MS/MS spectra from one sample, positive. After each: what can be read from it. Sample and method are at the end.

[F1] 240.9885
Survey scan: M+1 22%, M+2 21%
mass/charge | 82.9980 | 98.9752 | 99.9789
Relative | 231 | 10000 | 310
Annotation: Reads as inorganic or metal-containing ion. Elutes at 3.0 min.

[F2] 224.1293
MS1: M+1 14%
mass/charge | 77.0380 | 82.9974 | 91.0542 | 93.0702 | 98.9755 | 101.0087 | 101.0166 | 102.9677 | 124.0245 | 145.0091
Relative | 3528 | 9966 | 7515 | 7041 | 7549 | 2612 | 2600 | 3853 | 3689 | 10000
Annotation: Ion formula probably C12H18NO3+. Much of the strong signal is not assigned to this ion. Elutes at 2.9 min.

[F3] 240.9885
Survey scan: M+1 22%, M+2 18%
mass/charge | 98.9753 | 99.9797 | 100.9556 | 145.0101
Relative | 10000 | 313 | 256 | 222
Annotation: Reads as inorganic or metal-containing ion. Elutes at 2.9 min.

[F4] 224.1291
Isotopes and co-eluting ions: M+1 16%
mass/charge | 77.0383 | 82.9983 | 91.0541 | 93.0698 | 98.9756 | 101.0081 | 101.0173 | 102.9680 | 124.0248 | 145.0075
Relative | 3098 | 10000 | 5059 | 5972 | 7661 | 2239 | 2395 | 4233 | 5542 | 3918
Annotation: Ion formula probably C12H18NO3+. Much of the strong signal is not assigned to this ion. Elutes at 2.9 min.

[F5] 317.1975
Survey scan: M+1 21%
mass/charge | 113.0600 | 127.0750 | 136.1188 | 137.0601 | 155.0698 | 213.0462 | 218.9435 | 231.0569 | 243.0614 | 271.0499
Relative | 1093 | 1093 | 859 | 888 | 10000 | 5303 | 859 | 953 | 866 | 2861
ion | C6H9O2+ | C7H11O2+ loss of C9H18O4 | - | C8H9O2+ loss of C8H20O4 | C8H11O3+ loss of C8H18O3 | - | - | - | - | -
Annotation: Ion formula probably C16H29O6+. Elutes at 3.0 min.

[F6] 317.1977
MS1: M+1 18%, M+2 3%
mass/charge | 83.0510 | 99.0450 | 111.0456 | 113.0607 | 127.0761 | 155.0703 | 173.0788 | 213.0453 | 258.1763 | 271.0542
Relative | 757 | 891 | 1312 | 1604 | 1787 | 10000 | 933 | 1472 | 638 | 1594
ion | - | C5H7O2+ | - | C6H9O2+ | C7H11O2+ loss of C9H18O4 | C8H11O3+ loss of C8H18O3 | - | - | - | -
Annotation: Ion formula probably C16H29O6+. Elutes at 3.0 min.

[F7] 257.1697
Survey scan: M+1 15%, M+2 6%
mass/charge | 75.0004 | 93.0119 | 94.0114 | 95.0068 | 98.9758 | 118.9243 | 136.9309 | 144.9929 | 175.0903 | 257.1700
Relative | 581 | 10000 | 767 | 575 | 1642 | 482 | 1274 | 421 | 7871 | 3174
ion | - | - | - | - | - | - | - | - | C7H15N2OS+ loss of C6H10 | C13H25N2OS+ precursor
Annotation: Likely formula C13H24N2OS ([M+H]+, ion C13H25N2OS+). Elutes at 2.9 min.

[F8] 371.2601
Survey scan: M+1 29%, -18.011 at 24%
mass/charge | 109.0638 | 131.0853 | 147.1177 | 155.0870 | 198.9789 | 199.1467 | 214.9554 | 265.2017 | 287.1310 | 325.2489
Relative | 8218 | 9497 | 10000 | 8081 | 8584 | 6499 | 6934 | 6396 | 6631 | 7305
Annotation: Ion formula probably C24H35O3+. Much of the strong signal is not assigned to this ion. Elutes at 2.9 min.

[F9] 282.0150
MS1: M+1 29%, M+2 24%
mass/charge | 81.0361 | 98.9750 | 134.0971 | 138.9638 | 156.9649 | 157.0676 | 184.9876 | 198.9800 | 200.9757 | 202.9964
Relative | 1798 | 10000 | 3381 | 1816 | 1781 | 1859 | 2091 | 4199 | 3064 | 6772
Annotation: Unassigned. Elutes at 2.9 min.

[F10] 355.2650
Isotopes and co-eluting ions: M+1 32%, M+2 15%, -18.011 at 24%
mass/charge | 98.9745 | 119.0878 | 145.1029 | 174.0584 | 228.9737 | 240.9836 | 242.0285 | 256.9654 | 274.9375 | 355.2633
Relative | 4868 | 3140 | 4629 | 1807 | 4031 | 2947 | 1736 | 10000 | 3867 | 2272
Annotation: Ion formula probably C24H35O2+. A better scan would help confirm this. Much of the strong signal is not assigned to this ion. Elutes at 2.9 min.

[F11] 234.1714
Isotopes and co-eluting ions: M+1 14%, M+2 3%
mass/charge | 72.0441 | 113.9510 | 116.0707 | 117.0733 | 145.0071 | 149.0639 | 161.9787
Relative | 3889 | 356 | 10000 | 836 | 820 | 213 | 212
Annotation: Low-mass fragments fit 116.0707 C5H10NO2+, 72.0441 C3H6NO+. Formula candidates: C11H24NO4+ 0.47. Elutes at 2.9 min.

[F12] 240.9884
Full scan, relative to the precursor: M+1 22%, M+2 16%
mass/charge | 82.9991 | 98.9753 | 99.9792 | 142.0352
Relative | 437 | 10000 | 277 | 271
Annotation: Reads as inorganic or metal-containing ion. Elutes at 3.0 min.

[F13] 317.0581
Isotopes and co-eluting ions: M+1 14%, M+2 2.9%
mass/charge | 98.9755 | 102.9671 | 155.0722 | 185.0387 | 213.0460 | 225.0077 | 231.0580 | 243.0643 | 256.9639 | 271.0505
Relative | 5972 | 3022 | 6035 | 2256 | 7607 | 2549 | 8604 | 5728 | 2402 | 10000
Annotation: Losses from the precursor: CH2O2 to 271.0505, C3H2O3 to 231.0580. Elutes at 2.9 min.

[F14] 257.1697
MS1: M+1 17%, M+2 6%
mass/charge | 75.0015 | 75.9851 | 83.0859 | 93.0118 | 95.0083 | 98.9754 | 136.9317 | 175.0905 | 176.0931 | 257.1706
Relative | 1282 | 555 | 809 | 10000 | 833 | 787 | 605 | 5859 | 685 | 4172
ion | - | CH2NOS+ loss of C12H23N | C6H11+ loss of C7H14N2OS | - | - | - | - | C7H15N2OS+ loss of C6H10 | - | C13H25N2OS+ precursor
Annotation: Likely formula C13H24N2OS ([M+H]+, ion C13H25N2OS+). Elutes at 2.9 min.

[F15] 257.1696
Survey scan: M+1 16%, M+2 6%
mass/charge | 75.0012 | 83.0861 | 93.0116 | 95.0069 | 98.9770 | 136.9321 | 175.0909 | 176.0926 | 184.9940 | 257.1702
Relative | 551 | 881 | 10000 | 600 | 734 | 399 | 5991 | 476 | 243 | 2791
ion | - | C6H11+ loss of C7H14N2OS | - | - | - | - | C7H15N2OS+ loss of C6H10 | - | - | C13H25N2OS+ precursor
Annotation: Likely formula C13H24N2OS ([M+H]+, ion C13H25N2OS+). Elutes at 2.9 min.

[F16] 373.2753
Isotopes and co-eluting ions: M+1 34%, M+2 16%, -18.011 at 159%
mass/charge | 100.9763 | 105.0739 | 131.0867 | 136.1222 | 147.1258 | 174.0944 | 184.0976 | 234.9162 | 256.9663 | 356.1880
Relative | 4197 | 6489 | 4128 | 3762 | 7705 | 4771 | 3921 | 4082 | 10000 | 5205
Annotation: Ion formula probably C24H37O3+. Much of the strong signal is not assigned to this ion. Elutes at 2.9 min.

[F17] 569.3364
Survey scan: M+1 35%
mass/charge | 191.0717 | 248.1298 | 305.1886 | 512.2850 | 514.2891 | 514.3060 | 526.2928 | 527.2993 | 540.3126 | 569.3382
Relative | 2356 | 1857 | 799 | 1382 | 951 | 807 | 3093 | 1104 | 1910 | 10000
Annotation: Unknown. Elutes at 2.9 min.

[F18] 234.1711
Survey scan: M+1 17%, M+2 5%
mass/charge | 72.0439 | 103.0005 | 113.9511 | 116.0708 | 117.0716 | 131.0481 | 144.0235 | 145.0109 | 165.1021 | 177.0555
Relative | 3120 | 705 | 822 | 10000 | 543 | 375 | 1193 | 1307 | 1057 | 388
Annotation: Low-mass fragments fit 116.0708 C5H10NO2+, 72.0439 C3H6NO+. Formula candidates: C11H24NO4+ 0.33. Elutes at 2.9 min.

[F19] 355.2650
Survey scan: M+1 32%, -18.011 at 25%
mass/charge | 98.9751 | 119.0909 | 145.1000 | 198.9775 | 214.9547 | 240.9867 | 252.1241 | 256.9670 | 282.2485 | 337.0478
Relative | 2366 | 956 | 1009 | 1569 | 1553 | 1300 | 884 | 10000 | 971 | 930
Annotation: Ion formula probably C24H35O2+. A better scan would help confirm this. Much of the strong signal is not assigned to this ion. Elutes at 2.9 min.

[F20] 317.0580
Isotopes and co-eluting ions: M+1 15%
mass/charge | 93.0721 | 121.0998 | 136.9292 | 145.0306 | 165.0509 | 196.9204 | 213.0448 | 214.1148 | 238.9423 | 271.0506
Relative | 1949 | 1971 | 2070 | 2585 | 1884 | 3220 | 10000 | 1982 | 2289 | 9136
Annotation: Losses from the precursor: CH2O2 to 271.0506. Elutes at 2.9 min.

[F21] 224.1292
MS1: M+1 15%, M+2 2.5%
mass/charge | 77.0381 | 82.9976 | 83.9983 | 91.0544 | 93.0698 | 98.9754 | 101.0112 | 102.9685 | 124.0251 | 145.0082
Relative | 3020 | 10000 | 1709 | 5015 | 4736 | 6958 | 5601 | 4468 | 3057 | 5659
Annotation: Ion formula probably C12H18NO3+. Much of the strong signal is not assigned to this ion. Elutes at 2.9 min.

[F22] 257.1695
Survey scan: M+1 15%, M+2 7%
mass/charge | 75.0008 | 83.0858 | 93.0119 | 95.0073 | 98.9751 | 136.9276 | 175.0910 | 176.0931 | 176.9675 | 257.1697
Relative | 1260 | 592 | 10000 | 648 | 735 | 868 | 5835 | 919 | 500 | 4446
ion | - | C6H11+ loss of C7H14N2OS | - | - | - | - | C7H15N2OS+ loss of C6H10 | - | - | C13H25N2OS+ precursor
Annotation: Likely formula C13H24N2OS ([M+H]+, ion C13H25N2OS+). Elutes at 2.9 min.

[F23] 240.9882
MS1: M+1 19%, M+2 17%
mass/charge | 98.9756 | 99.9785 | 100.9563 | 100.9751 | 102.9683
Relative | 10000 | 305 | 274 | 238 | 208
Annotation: Reads as inorganic or metal-containing ion. Elutes at 2.9 min.

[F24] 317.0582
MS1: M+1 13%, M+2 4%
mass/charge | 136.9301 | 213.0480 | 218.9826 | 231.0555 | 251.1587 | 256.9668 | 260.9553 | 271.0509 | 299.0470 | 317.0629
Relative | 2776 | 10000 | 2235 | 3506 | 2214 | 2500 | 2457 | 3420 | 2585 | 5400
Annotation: Losses from the precursor: H2O to 299.0470, CH2O2 to 271.0509, C3H2O3 to 231.0555. Elutes at 2.9 min.

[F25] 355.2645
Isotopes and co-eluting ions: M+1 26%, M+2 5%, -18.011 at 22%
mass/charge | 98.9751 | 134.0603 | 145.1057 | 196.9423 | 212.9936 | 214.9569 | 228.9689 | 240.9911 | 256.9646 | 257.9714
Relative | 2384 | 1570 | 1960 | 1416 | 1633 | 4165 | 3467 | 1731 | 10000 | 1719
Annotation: Ion formula probably C24H35O2+. A better scan would help confirm this. Much of the strong signal is not assigned to this ion. Elutes at 2.9 min.

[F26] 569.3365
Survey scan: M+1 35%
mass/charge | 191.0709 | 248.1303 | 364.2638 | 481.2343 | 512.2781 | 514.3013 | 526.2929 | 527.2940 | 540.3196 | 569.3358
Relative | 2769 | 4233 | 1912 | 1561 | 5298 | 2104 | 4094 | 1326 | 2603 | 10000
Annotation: Not annotated. Elutes at 3.0 min.

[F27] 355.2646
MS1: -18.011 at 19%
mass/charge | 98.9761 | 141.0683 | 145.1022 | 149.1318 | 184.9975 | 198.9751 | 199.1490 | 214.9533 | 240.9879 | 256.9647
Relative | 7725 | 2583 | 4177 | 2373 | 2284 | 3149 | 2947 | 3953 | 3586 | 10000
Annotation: Ion formula probably C24H35O2+. A better scan would help confirm this. Much of the strong signal is not assigned to this ion. Elutes at 3.0 min.

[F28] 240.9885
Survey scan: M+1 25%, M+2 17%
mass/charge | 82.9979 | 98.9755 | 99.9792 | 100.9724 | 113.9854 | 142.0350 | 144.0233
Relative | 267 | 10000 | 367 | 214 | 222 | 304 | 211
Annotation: Reads as inorganic or metal-containing ion. Elutes at 2.9 min.

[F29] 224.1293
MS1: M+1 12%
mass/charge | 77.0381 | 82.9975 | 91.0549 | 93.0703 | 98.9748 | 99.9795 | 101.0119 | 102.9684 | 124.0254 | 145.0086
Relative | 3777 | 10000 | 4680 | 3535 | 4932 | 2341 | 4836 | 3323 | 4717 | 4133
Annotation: Ion formula probably C12H18NO3+. Much of the strong signal is not assigned to this ion. Elutes at 3.0 min.

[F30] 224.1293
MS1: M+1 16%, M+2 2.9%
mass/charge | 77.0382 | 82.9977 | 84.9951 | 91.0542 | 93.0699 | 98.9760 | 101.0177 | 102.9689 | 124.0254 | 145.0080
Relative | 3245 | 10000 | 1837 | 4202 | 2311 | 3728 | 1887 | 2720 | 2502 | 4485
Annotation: Ion formula probably C12H18NO3+. Much of the strong signal is not assigned to this ion. Elutes at 2.9 min.

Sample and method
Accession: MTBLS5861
